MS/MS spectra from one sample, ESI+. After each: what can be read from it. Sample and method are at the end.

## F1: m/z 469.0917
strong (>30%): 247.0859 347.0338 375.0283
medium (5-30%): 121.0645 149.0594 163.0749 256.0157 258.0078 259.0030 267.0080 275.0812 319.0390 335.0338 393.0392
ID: Likely metal adduct ion. Estimated probability 0.60. It comes off at 227 s.

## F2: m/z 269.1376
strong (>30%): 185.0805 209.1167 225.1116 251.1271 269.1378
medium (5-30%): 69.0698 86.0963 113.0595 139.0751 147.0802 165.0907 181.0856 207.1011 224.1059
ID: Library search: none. No confident formula. Mass differences fit H2O to 251.1271, C2H4O2 to 209.1167. Fragments with one fitting formula: 165.0907 C10H13O2+, 139.0751 C8H11O2+, 113.0595 C6H9O2+, 86.0963 C5H12N+, 69.0698 C5H9+. Often a marker: 86.0963 (leucine or isoleucine immonium); isomers are possible. It comes off at 226 s.

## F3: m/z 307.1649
strong (>30%): 72.0807 [C4H10N+] 114.0911 [C6H12NO+] 120.0806 [C8H10N+] 166.0859 [C9H12NO2+]
medium (5-30%): 142.0860 [C7H12NO2+] 159.0649 [C7H11O4+] 288.1948
weak (<5%): 99.0438 121.0839 149.0594 [C9H9O2+] 167.0895 167.1063 [C10H15O2+] 176.0683 289.1028
ID: [M+H]+ of C16H22N2O4; a weak lead is Acetyl-valyl-phenylalanine, CC(=O)NC(C(=O)NC(Cc1ccccc1)C(=O)O)C(C)C or something close to it. Class: Carboxylic acids and derivatives. Estimated probability 0.54. It comes off at 230 s.
Candidates for C16H22N2O4 [M+H]+, with the chance of each: Acetyl-valyl-phenylalanine, CC(=O)NC(C(=O)NC(Cc1ccccc1)C(=O)O)C(C)C, p=0.54; something else, p=0.46

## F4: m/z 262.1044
strong (>30%): 262.1044 [C12H17NNaO4+ precursor]
medium (5-30%): 72.0807 [C4H10N+] 81.0698 [C6H9+] 95.0853 [C7H11+] 147.1166 [C11H15+] 149.0594 [C9H9O2+] 177.0907 [C11H13O2+] 205.0854 [C12H13O3+] 217.0854 219.0639 233.0804 243.0646
weak (<5%): 151.0750 [C9H11O2+] 230.0786 [C11H13NNaO3+]
ID: C12H17NNaO4+; most likely C12H17NO4 as [M+Na]+. No structure assigned. This scan alone may not settle the call. Estimated probability 0.73. It comes off at 224 s.
Candidates for C12H17NO4 [M+Na]+, with the chance of each: Dihydroisoflavipucine, Cc1cc2c(c(=O)[nH]1)OC(C(O)CC(C)C)O2, p=0.14; something else, p=0.86

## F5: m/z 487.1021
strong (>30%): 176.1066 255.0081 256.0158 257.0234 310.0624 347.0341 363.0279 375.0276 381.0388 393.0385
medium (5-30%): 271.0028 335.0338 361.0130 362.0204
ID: Likely metal adduct ion. Estimated probability 0.59. It comes off at 228 s.

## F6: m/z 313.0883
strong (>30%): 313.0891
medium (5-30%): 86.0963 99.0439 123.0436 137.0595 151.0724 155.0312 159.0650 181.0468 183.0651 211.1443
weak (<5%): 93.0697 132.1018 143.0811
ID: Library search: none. No confident formula. Mass differences fit C5H8O4 to 181.0468. Fragments with one fitting formula: 159.0650 C7H11O4+, 137.0595 C8H9O2+, 123.0436 C7H7O2+, 99.0439 C5H7O2+, 93.0697 C7H9+, 86.0963 C5H12N+. Often a marker: 86.0963 (leucine or isoleucine immonium); isomers are possible. It comes off at 227 s.

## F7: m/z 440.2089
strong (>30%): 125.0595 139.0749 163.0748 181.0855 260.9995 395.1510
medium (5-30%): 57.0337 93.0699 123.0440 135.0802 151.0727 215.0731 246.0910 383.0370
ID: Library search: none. Candidate ion formulas, none certain: C25H31ClN3O2+, score 0.53; C22H34NO6S+, score 0.26. Top candidate: [M+H]+ of C25H30ClN3O2. If C25H31ClN3O2+: main product ions: 395.1510 C23H24ClN2O2+, 246.0910 C17H12NO+, 163.0748 C10H11O2+, 139.0749 C8H11O2+, 135.0802 C9H11O+, 125.0595 C7H9O2+, 123.0440 C7H7O2+, 93.0699 C7H9+, 57.0337 C3H5O+. Mass differences fit C2H7N to 395.1510. It comes off at 226 s.

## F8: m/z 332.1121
strong (>30%): 163.0749 [C10H11O2+] 181.0855 [C10H13O3+] 286.1431
medium (5-30%): 91.0540 [C7H7+] 107.0489 [C7H7O+] 121.0645 [C8H9O+] 135.0802 [C9H11O+] 164.0786 176.0702 [C10H10NO2+] 182.0890 214.0494 [C12H8NO3+] 258.1483 268.1328
weak (<5%): 93.0697 [C7H9+]
ID: Tentative composition C17H18NO6+. Estimated probability 0.77. It comes off at 230 s.

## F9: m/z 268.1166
strong (>30%): 135.0802 [C9H11O+] 150.0910 [C9H12NO+] 226.1068 [C11H16NO4+]
medium (5-30%): 123.0914 138.0546 [C7H8NO2+] 161.0956 [C11H13O+] 162.0900 180.1011 [C10H14NO2+] 190.0854 [C11H12NO2+] 203.1062 207.1008 [C12H15O3+] 208.0960 [C11H14NO3+] 222.1113 [C12H16NO3+] 268.1176 [C13H18NO5+ precursor]
ID: C13H18NO5+; most likely C13H17NO5 as [M+H]+. No structure assigned. This scan alone may not settle the call. Estimated probability 0.89. It comes off at 233 s.
Candidates for C13H17NO5 [M+H]+, with the chance of each: CC(=O)OCc1ccc(C=O)n1CCCCC(=O)O (in silico), p=0.07; CC(=O)OCC(=O)c1cccn1CC(C)OC(C)=O, p=0.03; something else, p=0.90

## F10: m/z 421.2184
strong (>30%): 421.2195 [C21H34NaO7+ precursor]
medium (5-30%): 125.0595 [C7H9O2+] 195.9880 403.2085 [C21H32NaO6+]
weak (<5%): 139.0750 [C8H11O2+] 151.0723 [C7H12NaO2+] 153.0905 [C9H13O2+] 163.0743 [C10H11O2+] 181.0854 [C10H13O3+] 241.9933 247.1673 261.1825 [C15H26NaO2+] 315.1694 404.2101
ID: Tentative composition C21H34NaO7+. Estimated probability 0.84. It comes off at 225 s.

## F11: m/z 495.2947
strong (>30%): 85.0646 [C5H9O+] 223.0956 [C12H15O4+] 280.1537 281.1549 299.1638 477.2842 [C27H41O7+] 495.2926 [C27H43O8+ precursor]
medium (5-30%): 113.0595 [C6H9O2+] 123.1166 [C9H15+] 221.1322 [C17H17+] 263.1426 [C19H19O+] 311.1996 317.1736 [C19H25O4+] 423.2510 [C27H35O4+]
ID: Tentative composition C27H43O8+. Another ion of the same compound would help confirm this. Estimated probability 0.75. It comes off at 224 s.

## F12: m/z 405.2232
strong (>30%): 247.1662 [C14H24NaO2+] 405.2240 [C21H34NaO6+ precursor]
medium (5-30%): 387.2142 [C21H32NaO5+]
weak (<5%): 93.0697 [C7H9+] 144.0807 153.0907 [C9H13O2+] 163.0358 [C7H8NaO3+] 189.1025 248.1696 265.1776 [C14H26NaO3+] 272.1494 319.0814 320.0847 341.1817
ID: C21H34NaO6+; most likely C21H34O6 as [M+Na]+. No structure assigned. Estimated probability 0.82. It comes off at 231 s.
Candidates for C21H34O6 [M+Na]+, with the chance of each: BCA 6, CC(CCC(O)C(C)(C)O)C1=CCC(C)(O)C1CC1=C(O)C(O)CCC1=O, p=0.09; Bicycloalternarene B, CC(=CCCC(C)(O)C1CC2=C(CCC(O)C2=O)O1)CCC(O)C(C)(C)O, p=0.05; Bicycloalternarene A, CC(C)=CCCC(C)(O)C(O)CCC(C)(O)C1CC2=C(CCC(O)C2=O)O1, p=0.04; something else, p=0.82

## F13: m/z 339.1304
strong (>30%): 191.0549 [C8H10NNaO3+•] 339.1307 [C17H20N2NaO4+ precursor]
medium (5-30%): 132.0417 [C6H7NNaO+]
weak (<5%): 123.0440 136.1117 171.0650 177.0542 192.0589 193.0970 194.1172 [C11H16NO2+] 231.0645 280.1301 311.1352 321.1785
ID: Tentative composition C17H20N2NaO4+. Another ion of the same compound would help confirm this. Estimated probability 0.80. It comes off at 232 s.

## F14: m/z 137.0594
strong (>30%): 81.0697 [C6H9+] 120.0441 137.0594 [C8H9O2+ precursor]
medium (5-30%): 67.0542 [C5H7+] 79.0541 [C6H7+] 91.0540 [C7H7+] 93.0697 [C7H9+] 95.0489 [C6H7O+] 95.0853 109.0282 [C6H5O2+] 109.0646 [C7H9O+] 109.1010 119.0489 [C8H7O+] 127.0387
ID: Ion formula C8H9O2+; adduct and structure open. Estimated probability 1.00. It comes off at 232 s.
Candidates for C8H10O3 [M+H-H2O]+, with the chance of each: Hydroxytyrosol, OCCc1ccc(O)c(O)c1, p=0.12; something else, p=0.88

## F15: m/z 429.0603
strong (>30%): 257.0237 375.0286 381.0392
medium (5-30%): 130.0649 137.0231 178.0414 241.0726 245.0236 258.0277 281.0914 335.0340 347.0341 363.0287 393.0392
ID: Likely metal adduct ion. Estimated probability 0.59. It comes off at 228 s.

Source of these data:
Species: Alternaria
MS platform: Q Exactive
Study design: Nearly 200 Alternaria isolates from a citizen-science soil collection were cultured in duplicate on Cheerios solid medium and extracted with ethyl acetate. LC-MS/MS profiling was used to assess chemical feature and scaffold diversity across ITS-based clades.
Time: 3 weeks
Material: fungal culture extract
Method: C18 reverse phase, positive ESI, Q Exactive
Extract: ethyl acetate
Study: Chemical and Genetic Fungal Diversity
Keywords: LCMS, ALTERNARIA
